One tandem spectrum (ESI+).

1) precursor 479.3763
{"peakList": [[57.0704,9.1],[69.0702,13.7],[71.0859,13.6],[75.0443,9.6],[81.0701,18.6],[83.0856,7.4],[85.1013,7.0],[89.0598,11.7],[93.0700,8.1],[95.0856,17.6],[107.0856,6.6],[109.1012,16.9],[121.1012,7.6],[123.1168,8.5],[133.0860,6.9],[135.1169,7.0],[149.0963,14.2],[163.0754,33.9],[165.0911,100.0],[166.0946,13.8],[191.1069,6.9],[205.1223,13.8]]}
Likely formula C29H50O5 ([M+H]+, ion C29H51O5+). A better scan would help confirm this. Retention 5.3 min.
Annotated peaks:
- 57.0704 = C4H9+
- 69.0702 = C5H9+
- 71.0859 = C5H11+
- 75.0443 = C3H7O2+
- 81.0701 = C6H9+
- 83.0856 = C6H11+
- 85.1013 = C6H13+
- 93.0700 = C7H9+
- 95.0856 = C7H11+
- 107.0856 = C8H11+
- 109.1012 = C8H13+
- 123.1168 = C9H15+
- 135.1169 = C10H15+
- 149.0963 = C10H13O+
- 163.0754 = C10H11O2+
- 165.0911 = C10H13O2+
- 191.1069 = C12H15O2+
- 205.1223 = C13H17O2+
Possible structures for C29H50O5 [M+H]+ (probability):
- Cc1c(C)c2c(c(C)c1O)CCC(C)(CCCC(C)CCCC(C)(O)CCC(O)C(C)(C)O)O2, p=22%
- CCC(O)C(O)CCC(C)(O)CCCC(C)CCCC1(C)CCc2c(C)c(O)c(C)c(C)c2O1, p=4%
- Cc1c(C)c2c(c(C)c1O)CCC(C)(CCCC(CO)CCCC(CO)CCCC(C)CO)O2, p=4%
- not listed, p=70%

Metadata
Organism or sample type: Rattus norvegicus
Instrument: Q Exactive
Study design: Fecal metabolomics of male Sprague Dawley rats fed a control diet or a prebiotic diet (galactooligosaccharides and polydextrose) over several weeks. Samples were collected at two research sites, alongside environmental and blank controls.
Material: feces
Project: ONR RatStudy
Keywords: Sleep Deprivation
